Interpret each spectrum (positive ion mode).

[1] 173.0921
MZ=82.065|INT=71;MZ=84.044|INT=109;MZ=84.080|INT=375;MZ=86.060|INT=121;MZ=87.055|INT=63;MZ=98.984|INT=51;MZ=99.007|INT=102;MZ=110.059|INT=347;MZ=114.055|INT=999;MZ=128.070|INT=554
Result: Tentatively 4-amino-4-oxo-2-(prop-2-enylamino)butanoic acid, C=CCNC(CC(N)=O)C(=O)O (C7H12N2O3, [M+H]+). Class: Carboxylic acids and derivatives. Observed at 107 s.
Chance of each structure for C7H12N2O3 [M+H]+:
- 4-amino-4-oxo-2-(prop-2-enylamino)butanoic acid, C=CCNC(CC(N)=O)C(=O)O (0.67)
- other (0.33)
Peak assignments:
- m/z 82.065 C5H8N+ loss of C2H5NO3
- m/z 84.044 C4H6NO+ loss of C3H7NO2
- m/z 84.080 C5H10N+ loss of C2H3NO3
- m/z 86.060 C4H8NO+ loss of C3H5NO2
- m/z 87.055 C3H7N2O+ loss of C4H6O2
- m/z 99.007 C4H3O3+ loss of C3H10N2
- m/z 110.059 C6H8NO+ loss of CH5NO2
- m/z 114.055 C5H8NO2+ loss of C2H5NO
- m/z 128.070 C6H10NO2+ loss of CH3NO

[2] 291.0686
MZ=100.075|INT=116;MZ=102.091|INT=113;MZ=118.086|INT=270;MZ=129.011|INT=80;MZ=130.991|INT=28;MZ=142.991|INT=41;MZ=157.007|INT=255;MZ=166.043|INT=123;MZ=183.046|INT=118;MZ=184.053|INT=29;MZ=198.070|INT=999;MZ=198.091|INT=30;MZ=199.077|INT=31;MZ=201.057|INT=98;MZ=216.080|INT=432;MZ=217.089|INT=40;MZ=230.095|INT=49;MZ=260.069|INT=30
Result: By mass alone: 100.075 C5H10NO+. Observed at 110 s.

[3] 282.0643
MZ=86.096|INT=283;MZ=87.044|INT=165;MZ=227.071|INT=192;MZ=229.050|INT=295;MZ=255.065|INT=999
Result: Composition C9H16NO7S+; not identified further. Another ion of the same compound would help confirm this. Much of the strong signal is not assigned to this ion. Observed at 114 s.

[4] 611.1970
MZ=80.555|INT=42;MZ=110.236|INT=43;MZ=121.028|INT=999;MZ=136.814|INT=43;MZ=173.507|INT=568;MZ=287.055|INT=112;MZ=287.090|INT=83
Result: Composition C28H35O15+; not identified further. Observed at 425 s.
Peak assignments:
- m/z 121.028 C7H5O2+
- m/z 287.055 C15H11O6+
- m/z 287.090 C16H15O5+

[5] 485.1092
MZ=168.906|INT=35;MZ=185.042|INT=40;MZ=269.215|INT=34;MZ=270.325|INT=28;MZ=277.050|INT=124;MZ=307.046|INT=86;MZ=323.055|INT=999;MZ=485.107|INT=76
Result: Tentative formulas, best first: C25H17N4O7+ (77% of fragment height). Mass differences fit C6H10O5 to 323.055. Observed at 512 s.

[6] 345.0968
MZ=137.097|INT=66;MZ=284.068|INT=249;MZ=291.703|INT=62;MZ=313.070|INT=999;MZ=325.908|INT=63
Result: Likely formula C18H16O7 ([M+H]+, ion C18H17O7+). Observed at 517 s.
Peak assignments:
- m/z 284.068 C16H12O5+•
- m/z 313.070 C17H13O6+ loss of CH4O

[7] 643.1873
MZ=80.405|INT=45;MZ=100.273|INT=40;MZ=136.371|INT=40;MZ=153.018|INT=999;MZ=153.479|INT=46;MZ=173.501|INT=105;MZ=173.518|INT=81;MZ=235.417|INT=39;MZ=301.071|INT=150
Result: Composition C28H35O17+; not identified further. Observed at 549 s.
Peak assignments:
- m/z 153.018 C7H5O4+

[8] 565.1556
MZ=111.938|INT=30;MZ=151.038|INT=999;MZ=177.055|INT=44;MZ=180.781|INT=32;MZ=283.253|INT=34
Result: Ion formula probably C26H29O14+. Observed at 592 s.
Peak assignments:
- m/z 151.038 C8H7O3+

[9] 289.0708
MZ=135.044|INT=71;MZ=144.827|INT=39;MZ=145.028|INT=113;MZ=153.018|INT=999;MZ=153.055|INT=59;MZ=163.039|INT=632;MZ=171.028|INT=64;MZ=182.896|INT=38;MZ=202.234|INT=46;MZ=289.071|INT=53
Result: Likely Eriodictyol, O=C1CC(c2ccc(O)c(O)c2)Oc2cc(O)cc(O)c21 or a close isomer (C15H12O6, [M+H]+). Class: Linear 1,3-diarylpropanoids. Observed at 595 s.
Chance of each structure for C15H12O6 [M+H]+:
- Eriodictyol, O=C1CC(c2ccc(O)c(O)c2)Oc2cc(O)cc(O)c21 (0.46)
- 2',3,4,4',6'-pentahydroxychalcone, O=C(C=Cc1ccc(O)c(O)c1)c1c(O)cc(O)cc1O (0.22)
- other (0.32)
Peak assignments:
- m/z 135.044 C8H7O2+
- m/z 145.028 C9H5O2+
- m/z 153.018 C7H5O4+
- m/z 153.055 C8H9O3+
- m/z 163.039 C9H7O3+
- m/z 171.028 C7H7O5+
- m/z 289.071 C15H13O6+ precursor

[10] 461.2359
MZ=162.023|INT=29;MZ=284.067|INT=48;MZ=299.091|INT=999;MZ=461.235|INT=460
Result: Composition C20H38NaO10+; not identified further. Another ion of the same compound would help confirm this. Much of the strong signal is not assigned to this ion. Observed at 621 s.

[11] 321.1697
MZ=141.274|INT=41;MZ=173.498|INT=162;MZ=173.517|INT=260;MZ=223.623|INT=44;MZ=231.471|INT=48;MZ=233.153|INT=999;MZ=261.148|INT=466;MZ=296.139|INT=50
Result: Composition C18H25O5+; not identified further. Observed at 625 s.
Peak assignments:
- m/z 233.153 C15H21O2+ loss of C3H4O3
- m/z 261.148 C16H21O3+ loss of C2H4O2

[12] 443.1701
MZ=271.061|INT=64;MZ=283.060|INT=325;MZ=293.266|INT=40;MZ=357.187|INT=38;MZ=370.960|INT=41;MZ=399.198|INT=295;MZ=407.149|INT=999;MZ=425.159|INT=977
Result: Likely formula C24H26O8 ([M+H]+, ion C24H27O8+). Observed at 641 s.

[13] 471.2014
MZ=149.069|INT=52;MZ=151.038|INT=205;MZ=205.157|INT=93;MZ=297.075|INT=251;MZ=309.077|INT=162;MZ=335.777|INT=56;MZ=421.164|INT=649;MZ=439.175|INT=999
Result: Likely formula C26H30O8 ([M+H]+, ion C26H31O8+). Observed at 647 s.

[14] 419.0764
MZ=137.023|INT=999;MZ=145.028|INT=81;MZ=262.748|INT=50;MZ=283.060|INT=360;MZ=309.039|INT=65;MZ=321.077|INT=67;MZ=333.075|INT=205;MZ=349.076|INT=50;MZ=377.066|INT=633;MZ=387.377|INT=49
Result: Ion formula probably C23H15O8+. Another ion of the same compound would help confirm this. Observed at 689 s.
Peak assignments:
- m/z 137.023 C7H5O3+
- m/z 145.028 C9H5O2+
- m/z 283.060 C16H11O5+
- m/z 309.039 C17H9O6+
- m/z 333.075 C20H13O5+ loss of C3H2O3

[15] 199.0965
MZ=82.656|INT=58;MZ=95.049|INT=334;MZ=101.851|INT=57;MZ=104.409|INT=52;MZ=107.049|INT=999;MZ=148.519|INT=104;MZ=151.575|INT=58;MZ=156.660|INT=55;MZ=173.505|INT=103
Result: Composition C10H15O4+; not identified further. Observed at 775 s.
Peak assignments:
- m/z 95.049 C6H7O+
- m/z 107.049 C7H7O+ loss of C3H8O3

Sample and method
Organism or sample type: Sorghum bicolor
Acquired on: Orbitrap Fusion
Method: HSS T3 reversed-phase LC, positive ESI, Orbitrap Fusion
Strain: accession PI29
Material: root
Dataset: Sorghum Root Metabolomics
